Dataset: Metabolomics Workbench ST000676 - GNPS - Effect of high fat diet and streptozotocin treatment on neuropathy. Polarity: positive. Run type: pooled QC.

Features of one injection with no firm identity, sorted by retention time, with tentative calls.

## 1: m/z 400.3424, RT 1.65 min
Large (over 10%) at m/z 85.0295 / 341.2681 [C20H37O4+ (C3H9N lost)] / 400.3409 [C23H46NO4+ precursor].
Small (up to 10%) at m/z 60.0825 / 144.1006 [C7H14NO2+] / 239.2363 [C16H31O+ (C7H15NO3 lost)] / 257.2447.
The ion is C23H46NO4+. Likely class: Fatty Acyls. Estimated probability 1.00.

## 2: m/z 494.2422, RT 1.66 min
Large (over 10%) at m/z 183.0417 / 229.0013 [C5H11O6P2+] / 379.1060 [C15H25O7P2+ (C7H17N lost)] / 435.1674 [C19H33O7P2+ (C3H9N lost)] / 477.2153 [C22H39O7P2+ (NH3 lost)].
Small (up to 10%) at m/z 117.0093 / 147.0209 [C5H8O3P+] / 165.0306 [C5H10O4P+].
Best ion formula, uncertain: C22H42NO7P2+. This ion alone may not settle the call. Estimated probability 0.71.

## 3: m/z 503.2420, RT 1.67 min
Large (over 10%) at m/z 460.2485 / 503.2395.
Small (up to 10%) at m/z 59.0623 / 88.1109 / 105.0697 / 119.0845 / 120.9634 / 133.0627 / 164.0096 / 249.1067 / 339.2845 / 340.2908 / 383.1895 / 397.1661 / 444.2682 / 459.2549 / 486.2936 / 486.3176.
By mass alone: 119.0845 C9H11+, 105.0697 C8H9+, 88.1109 C5H14N+. Formula: undetermined. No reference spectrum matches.

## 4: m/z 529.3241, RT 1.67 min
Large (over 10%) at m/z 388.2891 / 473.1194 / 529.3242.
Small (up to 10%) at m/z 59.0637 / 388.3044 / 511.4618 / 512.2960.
Precursor loses NH3 to 512.2960, C2H8NO4P to 388.3044. Formula: undetermined. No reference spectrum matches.

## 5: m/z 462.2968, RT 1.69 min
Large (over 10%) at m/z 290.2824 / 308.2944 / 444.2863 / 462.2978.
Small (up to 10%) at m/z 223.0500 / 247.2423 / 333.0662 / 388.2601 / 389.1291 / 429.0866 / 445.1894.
Precursor loses H2O to 444.2863. Tentative formulas, best first: C23H45NO6P+, score 0.72; C25H40N3O5+, score 0.22. Top candidate: [M+H]+ of C23H44NO6P. If C23H45NO6P+: assigned ions: 444.2863 C23H43NO5P+, 388.2601 C20H39NO4P+, 308.2944 C20H38NO+, 290.2824 C20H36N+, 247.2423 C18H31+, 223.0500 C11H12O3P+. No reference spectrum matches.

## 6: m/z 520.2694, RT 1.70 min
Large (over 10%) at m/z 119.0849 [C9H11+] / 249.1123 [C14H17O4+] / 461.2525 [C29H35NO4+•] / 503.2411 [C31H35O6+ (NH3 lost)] / 520.2695 [C31H38NO6+ precursor].
Small (up to 10%) at m/z 105.0692 [C8H9+] / 369.1702 [C22H25O5+ (C9H13NO lost)] / 383.1855 [C23H27O5+ (C8H11NO lost)].
Best ion formula, uncertain: C31H38NO6+. Estimated probability 0.58.

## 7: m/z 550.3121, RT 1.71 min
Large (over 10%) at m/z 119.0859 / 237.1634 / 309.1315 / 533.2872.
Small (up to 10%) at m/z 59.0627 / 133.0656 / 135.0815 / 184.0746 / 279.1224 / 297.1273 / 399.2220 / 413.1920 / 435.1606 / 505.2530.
Precursor loses NH3 to 533.2872. Tentative formulas, best first: C28H44N3O8+, score 0.59; C26H49NO9P+, score 0.14. If C28H44N3O8+: peaks explained: 533.2872 C28H41N2O8+, 505.2530 C26H37N2O8+, 413.1920 C19H29N2O8+, 309.1315 C16H21O6+, 279.1224 C15H19O5+, 237.1634 C18H21+, 184.0746 C12H10NO+, 133.0656 C9H9O+, 119.0859 C9H11+. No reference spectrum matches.

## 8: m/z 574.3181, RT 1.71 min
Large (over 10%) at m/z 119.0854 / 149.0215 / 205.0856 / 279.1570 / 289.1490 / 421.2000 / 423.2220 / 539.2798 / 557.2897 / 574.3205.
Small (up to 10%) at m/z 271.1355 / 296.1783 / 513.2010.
Precursor loses NH3 to 557.2897, H2O + NH3 to 539.2798. By mass alone: 119.0854 C9H11+. Formula: undetermined. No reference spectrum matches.

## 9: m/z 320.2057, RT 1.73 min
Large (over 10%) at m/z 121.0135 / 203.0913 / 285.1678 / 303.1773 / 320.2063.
Precursor loses H2O + NH3 to 285.1678. Tentative formulas, best first: C15H30NO6+, score 0.85. If C15H30NO6+: fragments: 285.1678 C15H25O5+, 203.0913 C9H15O5+, 121.0135 C3H5O5+. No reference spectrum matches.

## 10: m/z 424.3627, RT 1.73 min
Large (over 10%) at m/z 89.0603 / 133.0856 / 239.1486 [C10H23O6+ (C12H27N lost)] / 407.3364 [C22H47O6+ (NH3 lost)] / 424.3608 [C22H50NO6+ precursor].
Small (up to 10%) at m/z 177.1116 / 407.2545.
Likely Laureth-5, CCCCCCCCCCCCOCCOCCOCCOCCOCCO or a close isomer (C22H46O6, [M+NH4]+). Likely class: Organooxygen compounds. Estimated probability 0.78.
Possible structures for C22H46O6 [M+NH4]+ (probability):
- Laureth-5, CCCCCCCCCCCCOCCOCCOCCOCCOCCO 78%
- CCCCCCCCCCC(C)OCCOCCOCCOCCOCCO 4%
- other 18%

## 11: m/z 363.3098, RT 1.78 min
Large (over 10%) at m/z 89.0603 / 133.0842 / 195.1229 [C8H19O5+ (C12H24 lost)] / 251.0477 / 328.2608.
Small (up to 10%) at m/z 133.0980 / 177.1110 / 242.9453 / 302.9310 / 303.0391 / 310.2440 / 328.2188 / 333.2271 / 346.0159 / 346.3205.
[M+H]+ of C20H42O5; a weak lead is 3,6,9,12-Tetraoxatetracosan-1-ol, CCCCCCCCCCCCOCCOCCOCCOCCO or something close to it. This scan alone may not settle the call. Estimated probability 0.59.
Possible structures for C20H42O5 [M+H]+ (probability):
- 3,6,9,12-Tetraoxatetracosan-1-ol, CCCCCCCCCCCCOCCOCCOCCOCCO 40%
- 2-[2-[2-[2-(4-methylundecoxy)ethoxy]ethoxy]ethoxy]ethanol, CCCCCCCC(C)CCCOCCOCCOCCOCCO 4%
- 2-[2-[2-[2-(3-methylundecoxy)ethoxy]ethoxy]ethoxy]ethanol, CCCCCCCCC(C)CCOCCOCCOCCOCCO 4%
- 2-[2-[2-[2-(2-methylundecoxy)ethoxy]ethoxy]ethoxy]ethanol, CCCCCCCCCC(C)COCCOCCOCCOCCO 4%
- 2-[2-[2-(2-dodecan-2-yloxyethoxy)ethoxy]ethoxy]ethanol, CCCCCCCCCCC(C)OCCOCCOCCOCCO 4%
- other 44%

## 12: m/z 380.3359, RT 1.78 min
Large (over 10%) at m/z 89.0605 / 133.0855 / 195.1222 [C8H19O5+ (C12H27N lost)] / 363.3106 [C20H43O5+ (NH3 lost)] / 380.3367 [C20H46NO5+ precursor].
Small (up to 10%) at m/z 102.1280 / 177.1105.
Likely 3,6,9,12-Tetraoxatetracosan-1-ol, CCCCCCCCCCCCOCCOCCOCCOCCO or a close isomer (C20H42O5, [M+NH4]+). Likely class: Organooxygen compounds. Estimated probability 0.79.
Possible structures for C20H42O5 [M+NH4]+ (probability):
- 3,6,9,12-Tetraoxatetracosan-1-ol, CCCCCCCCCCCCOCCOCCOCCOCCO 79%
- 2-[2-[2-[2-(3-methylundecoxy)ethoxy]ethoxy]ethoxy]ethanol, CCCCCCCCC(C)CCOCCOCCOCCOCCO 4%
- other 17%

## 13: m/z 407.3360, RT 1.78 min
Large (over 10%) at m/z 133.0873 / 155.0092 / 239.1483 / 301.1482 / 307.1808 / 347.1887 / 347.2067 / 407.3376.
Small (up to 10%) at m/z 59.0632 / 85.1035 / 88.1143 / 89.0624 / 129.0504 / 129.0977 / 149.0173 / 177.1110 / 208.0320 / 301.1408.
The ion is C22H47O6+. This scan alone may not settle the call.

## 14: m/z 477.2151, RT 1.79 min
Large (over 10%) at m/z 165.0300 [C5H10O4P+] / 183.0408 / 229.0021 [C5H11O6P2+] / 379.1077 [C15H25O7P2+ (C7H14 lost)] / 435.1695 [C19H33O7P2+ (C3H6 lost)] / 477.2173 [C22H39O7P2+ precursor].
Small (up to 10%) at m/z 117.0094 / 147.0192 / 417.1569 [C19H31O6P2+ (C3H8O lost)].
Best ion formula, uncertain: C22H39O7P2+. Likely class: Benzene and substituted derivatives. Estimated probability 0.74.

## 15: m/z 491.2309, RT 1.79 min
Large (over 10%) at m/z 183.0405 / 229.0024 [C5H11O6P2+] / 379.1064 [C15H25O7P2+ (C8H16 lost)] / 435.1690 [C19H33O7P2+ (C4H8 lost)] / 491.2324 [C23H41O7P2+ precursor].
Small (up to 10%) at m/z 165.0298 [C5H10O4P+].
Best ion formula, uncertain: C23H41O7P2+. Likely class: Benzene and substituted derivatives. Estimated probability 0.59.

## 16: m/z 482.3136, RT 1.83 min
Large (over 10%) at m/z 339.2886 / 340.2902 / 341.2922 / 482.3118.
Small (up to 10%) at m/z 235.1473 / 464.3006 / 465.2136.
Likely the lipid LPE 18:1 (C23H46NO7P, [M+H]+). What was isolated is the M+2 isotope of that ion. Estimated probability 0.86.

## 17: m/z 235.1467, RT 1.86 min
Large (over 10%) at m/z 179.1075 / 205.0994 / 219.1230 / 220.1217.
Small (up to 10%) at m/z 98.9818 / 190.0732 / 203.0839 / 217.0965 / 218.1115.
Best ion formula, uncertain: C18H19+. May be an in-source fragment.

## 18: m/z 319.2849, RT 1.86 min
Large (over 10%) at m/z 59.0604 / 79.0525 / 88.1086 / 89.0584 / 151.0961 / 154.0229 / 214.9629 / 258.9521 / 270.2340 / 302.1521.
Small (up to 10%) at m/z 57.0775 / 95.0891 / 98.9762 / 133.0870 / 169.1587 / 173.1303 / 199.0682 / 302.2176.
Best ion formula, uncertain: C18H39O4+.

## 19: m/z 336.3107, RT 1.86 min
Large (over 10%) at m/z 89.0605 / 151.0955 [C6H15O4+ (C12H27N lost)] / 319.2836 [C18H39O4+ (NH3 lost)] / 336.3097 [C18H42NO4+ precursor].
Small (up to 10%) at m/z 133.0852.
Likely Triethylene Glycol Monododecyl Ether, CCCCCCCCCCCCOCCOCCOCCO or a close isomer (C18H38O4, [M+NH4]+). Likely class: Organooxygen compounds. Estimated probability 0.80.
Possible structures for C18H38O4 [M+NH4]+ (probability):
- Triethylene Glycol Monododecyl Ether, CCCCCCCCCCCCOCCOCCOCCO 80%
- 2-[2-[2-(10-methylundecoxy)ethoxy]ethoxy]ethanol, CC(C)CCCCCCCCCOCCOCCOCCO 3%
- other 17%

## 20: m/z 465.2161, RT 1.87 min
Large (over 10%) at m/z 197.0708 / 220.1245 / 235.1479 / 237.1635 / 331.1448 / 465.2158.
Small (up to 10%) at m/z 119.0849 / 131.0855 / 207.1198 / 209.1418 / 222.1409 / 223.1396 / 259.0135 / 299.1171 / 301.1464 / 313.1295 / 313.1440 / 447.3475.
By mass alone: 131.0855 C10H11+, 119.0849 C9H11+. Formula: undetermined. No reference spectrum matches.

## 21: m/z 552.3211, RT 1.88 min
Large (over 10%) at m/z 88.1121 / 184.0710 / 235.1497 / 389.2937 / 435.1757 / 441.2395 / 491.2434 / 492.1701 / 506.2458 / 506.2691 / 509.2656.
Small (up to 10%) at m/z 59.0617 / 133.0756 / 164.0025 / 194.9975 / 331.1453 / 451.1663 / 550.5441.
By mass alone: 133.0756 C8H9N2+, 88.1121 C5H14N+. Formula: undetermined. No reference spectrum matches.

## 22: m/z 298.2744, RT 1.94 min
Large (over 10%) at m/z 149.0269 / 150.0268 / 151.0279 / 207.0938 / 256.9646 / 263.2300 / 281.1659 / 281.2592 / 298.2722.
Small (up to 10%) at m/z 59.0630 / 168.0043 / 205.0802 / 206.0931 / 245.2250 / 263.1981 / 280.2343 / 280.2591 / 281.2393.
The ion is C18H36NO2+. This scan alone may not settle the call. Some main peaks are unassigned, so the spectrum may be mixed.

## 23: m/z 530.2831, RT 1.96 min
Large (over 10%) at m/z 120.9666 / 164.0073 [C2H8NNaO4P+] / 367.2859 [C22H39O4+ (C2H7NNaO4P lost)] / 389.2669 [C22H38NaO4+ (C2H8NO4P lost)] / 389.3018 [C23H42NaO3+ (CH4NO5P lost)] / 441.2370 / 473.1235 / 474.1308 / 487.2433 [C22H41NaO8P+ (C2H5N lost)] / 512.3154.
Small (up to 10%) at m/z 315.2689 [C22H35O+] / 358.3098 / 469.2761 / 484.2802 [C23H44NNaO6P+ (CH2O2 lost)] / 528.6094.
C24H46NNaO8P+; most likely C24H46NO8P as [M+Na]+. No structure assigned. Likely class: Glycerophospholipids. Estimated probability 0.80.

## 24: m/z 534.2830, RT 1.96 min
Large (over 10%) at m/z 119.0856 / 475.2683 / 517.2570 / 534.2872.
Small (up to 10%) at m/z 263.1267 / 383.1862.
Precursor loses NH3 to 517.2570. By mass alone: 119.0856 C9H11+. Tentative formulas, best first: C24H44N3O8S+, score 0.41. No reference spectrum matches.

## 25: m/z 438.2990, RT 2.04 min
Large (over 10%) at m/z 133.0852 / 239.1482 / 266.2837 [C18H36N+ (C3H9O6P lost)] / 284.2943 [C18H38NO+ (C3H7O5P lost)] / 420.2870 [C21H43NO5P+ (H2O lost)] / 421.3514 / 438.2972 [C21H45NO6P+ precursor].
Small (up to 10%) at m/z 89.0604 / 177.1124 / 364.2609 [C18H39NO4P+ (C3H6O2 lost)].
Best ion formula, uncertain: C21H45NO6P+. Estimated probability 0.53.
